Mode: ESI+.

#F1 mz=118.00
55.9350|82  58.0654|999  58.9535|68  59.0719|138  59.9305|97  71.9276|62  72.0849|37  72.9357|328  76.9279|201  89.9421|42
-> Reads as inorganic or metal-containing ion. (p = 0.80). Retention 256 s.

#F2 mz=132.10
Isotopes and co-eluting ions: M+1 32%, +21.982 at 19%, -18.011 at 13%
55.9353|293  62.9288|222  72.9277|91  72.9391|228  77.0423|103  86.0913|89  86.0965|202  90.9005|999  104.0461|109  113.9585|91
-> Fragments with one fitting formula: 86.0965 C5H12N+. Possible markers: 86.0965 (leucine or isoleucine immonium). No formula scored well. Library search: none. Retention 258 s.

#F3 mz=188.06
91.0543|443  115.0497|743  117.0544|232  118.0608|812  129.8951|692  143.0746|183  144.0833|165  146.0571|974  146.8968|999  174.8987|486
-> Reads as inorganic or metal-containing ion. A better scan would help confirm this. (p = 0.78). Retention 255 s.

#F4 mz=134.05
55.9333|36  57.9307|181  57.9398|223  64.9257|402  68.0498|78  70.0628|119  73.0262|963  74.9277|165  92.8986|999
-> Reads as inorganic or metal-containing ion. A better scan would help confirm this. (p = 0.78). Retention 255 s.

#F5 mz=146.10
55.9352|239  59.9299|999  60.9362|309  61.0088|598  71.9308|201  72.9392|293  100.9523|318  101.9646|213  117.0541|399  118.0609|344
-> Reads as inorganic or metal-containing ion. A better scan would help confirm this. (p = 0.78). Retention 258 s.

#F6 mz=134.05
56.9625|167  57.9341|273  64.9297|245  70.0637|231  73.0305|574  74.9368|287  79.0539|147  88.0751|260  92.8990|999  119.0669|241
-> Reads as inorganic or metal-containing ion. A better scan would help confirm this. (p = 0.78). Retention 260 s.

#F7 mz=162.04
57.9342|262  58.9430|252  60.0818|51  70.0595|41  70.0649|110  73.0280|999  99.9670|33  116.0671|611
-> Fragments with one fitting formula: 73.0280 C3H5O2+. No formula scored well. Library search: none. Retention 254 s.

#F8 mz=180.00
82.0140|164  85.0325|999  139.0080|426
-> Reads as inorganic or metal-containing ion. A better scan would help confirm this. (p = 0.78). Retention 256 s.

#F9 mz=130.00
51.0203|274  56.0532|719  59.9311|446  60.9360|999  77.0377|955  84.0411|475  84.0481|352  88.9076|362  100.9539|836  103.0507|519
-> Reads as inorganic or metal-containing ion. A better scan would help confirm this. (p = 0.78). Retention 258 s.

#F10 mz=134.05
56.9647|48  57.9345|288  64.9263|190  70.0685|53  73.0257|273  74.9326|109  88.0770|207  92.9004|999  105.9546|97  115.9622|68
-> Reads as inorganic or metal-containing ion. A better scan would help confirm this. (p = 0.78). Retention 257 s.

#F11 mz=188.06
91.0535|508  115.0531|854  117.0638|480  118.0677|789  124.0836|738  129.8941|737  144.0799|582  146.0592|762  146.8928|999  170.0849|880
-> Reads as inorganic or metal-containing ion. A better scan would help confirm this. (p = 0.78). Retention 257 s.

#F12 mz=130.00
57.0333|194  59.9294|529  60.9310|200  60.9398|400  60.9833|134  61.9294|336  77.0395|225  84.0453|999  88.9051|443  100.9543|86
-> Reads as inorganic or metal-containing ion. (p = 0.80). Retention 254 s.

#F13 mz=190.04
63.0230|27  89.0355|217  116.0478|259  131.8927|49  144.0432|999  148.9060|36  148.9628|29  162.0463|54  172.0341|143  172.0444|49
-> Reads as inorganic or metal-containing ion. A better scan would help confirm this. (p = 0.78). Retention 260 s.

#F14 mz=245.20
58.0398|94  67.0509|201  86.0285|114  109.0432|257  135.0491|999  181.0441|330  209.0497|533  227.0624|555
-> Reads as inorganic or metal-containing ion. A better scan would help confirm this. (p = 0.78). Retention 256 s.

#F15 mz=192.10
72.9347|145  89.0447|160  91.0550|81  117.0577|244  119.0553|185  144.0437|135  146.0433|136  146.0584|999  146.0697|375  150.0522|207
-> Reads as inorganic or metal-containing ion. A better scan would help confirm this. (p = 0.78) The spectrum may be mixed. Retention 255 s.

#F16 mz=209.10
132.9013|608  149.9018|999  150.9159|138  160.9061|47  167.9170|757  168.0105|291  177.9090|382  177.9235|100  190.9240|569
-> Reads as inorganic or metal-containing ion. (p = 0.80). Retention 254 s.

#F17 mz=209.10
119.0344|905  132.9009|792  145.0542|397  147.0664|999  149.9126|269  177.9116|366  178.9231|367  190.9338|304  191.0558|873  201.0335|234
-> Reads as inorganic or metal-containing ion. A better scan would help confirm this. (p = 0.78). Retention 259 s.

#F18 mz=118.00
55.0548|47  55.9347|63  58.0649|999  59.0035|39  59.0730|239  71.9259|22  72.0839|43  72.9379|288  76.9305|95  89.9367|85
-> Reads as inorganic or metal-containing ion. A better scan would help confirm this. (p = 0.78). Retention 258 s.

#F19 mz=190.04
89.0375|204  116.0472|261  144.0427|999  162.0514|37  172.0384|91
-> Reads as inorganic or metal-containing ion. A better scan would help confirm this. (p = 0.78). Retention 257 s.

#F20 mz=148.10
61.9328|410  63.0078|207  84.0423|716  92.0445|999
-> Reads as inorganic or metal-containing ion. A better scan would help confirm this. (p = 0.76). Retention 257 s.

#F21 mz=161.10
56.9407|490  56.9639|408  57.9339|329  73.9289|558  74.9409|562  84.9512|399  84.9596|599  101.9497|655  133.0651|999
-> Reads as inorganic or metal-containing ion. A better scan would help confirm this. (p = 0.78). Retention 258 s.

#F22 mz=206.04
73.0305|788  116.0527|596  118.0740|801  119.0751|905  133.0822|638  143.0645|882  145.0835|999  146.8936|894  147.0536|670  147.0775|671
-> Reads as siloxane background ion. A better scan would help confirm this. (p = 0.93). Retention 255 s.

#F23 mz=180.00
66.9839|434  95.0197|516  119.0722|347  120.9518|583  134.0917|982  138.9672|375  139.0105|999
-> Reads as inorganic or metal-containing ion. A better scan would help confirm this. (p = 0.78). Retention 259 s.

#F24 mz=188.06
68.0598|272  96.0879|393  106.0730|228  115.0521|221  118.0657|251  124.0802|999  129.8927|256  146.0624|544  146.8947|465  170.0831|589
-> Reads as inorganic or metal-containing ion. A better scan would help confirm this. (p = 0.78). Retention 259 s.

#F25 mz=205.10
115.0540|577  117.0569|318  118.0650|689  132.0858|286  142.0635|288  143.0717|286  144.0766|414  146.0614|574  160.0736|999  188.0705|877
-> Reads as inorganic or metal-containing ion. A better scan would help confirm this. (p = 0.78). Retention 256 s.

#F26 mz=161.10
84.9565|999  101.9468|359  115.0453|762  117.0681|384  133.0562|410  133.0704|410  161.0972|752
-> Reads as inorganic or metal-containing ion. A better scan would help confirm this. (p = 0.78). Retention 256 s.

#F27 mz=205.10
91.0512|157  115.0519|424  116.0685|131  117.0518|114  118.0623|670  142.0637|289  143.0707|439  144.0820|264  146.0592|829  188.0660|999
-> Reads as inorganic or metal-containing ion. A better scan would help confirm this. (p = 0.78). Retention 253 s.

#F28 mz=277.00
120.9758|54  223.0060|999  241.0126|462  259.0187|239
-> Reads as inorganic or metal-containing ion. A better scan would help confirm this. (p = 0.78). Retention 258 s.

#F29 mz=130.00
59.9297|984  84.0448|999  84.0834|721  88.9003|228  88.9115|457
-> Reads as inorganic or metal-containing ion. A better scan would help confirm this. (p = 0.78). Retention 256 s.

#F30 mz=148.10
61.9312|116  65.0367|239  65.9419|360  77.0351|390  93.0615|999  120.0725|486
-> Reads as inorganic or metal-containing ion. A better scan would help confirm this. (p = 0.78). Retention 255 s.

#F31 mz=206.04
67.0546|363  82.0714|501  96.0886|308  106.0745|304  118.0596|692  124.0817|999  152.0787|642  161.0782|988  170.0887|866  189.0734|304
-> Reads as siloxane background ion. A better scan would help confirm this. (p = 0.93). Retention 257 s.

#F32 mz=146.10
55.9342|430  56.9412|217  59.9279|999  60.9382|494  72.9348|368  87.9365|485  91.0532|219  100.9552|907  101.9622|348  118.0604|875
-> Reads as inorganic or metal-containing ion. (p = 0.80). Retention 255 s.

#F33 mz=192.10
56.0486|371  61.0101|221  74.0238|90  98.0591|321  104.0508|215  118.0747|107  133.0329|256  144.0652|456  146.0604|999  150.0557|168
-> Reads as inorganic or metal-containing ion. A better scan would help confirm this. (p = 0.78). Retention 260 s.

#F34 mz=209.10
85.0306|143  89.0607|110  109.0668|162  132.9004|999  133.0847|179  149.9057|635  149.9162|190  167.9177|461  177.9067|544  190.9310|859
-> Reads as inorganic or metal-containing ion. (p = 0.80). Retention 256 s.

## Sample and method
Source: Mus musculus
Mass spectrometer: ABI Sciex 5600 TripleTOF
Treatment: untreated control
Genotype: wild type
Material: serum
This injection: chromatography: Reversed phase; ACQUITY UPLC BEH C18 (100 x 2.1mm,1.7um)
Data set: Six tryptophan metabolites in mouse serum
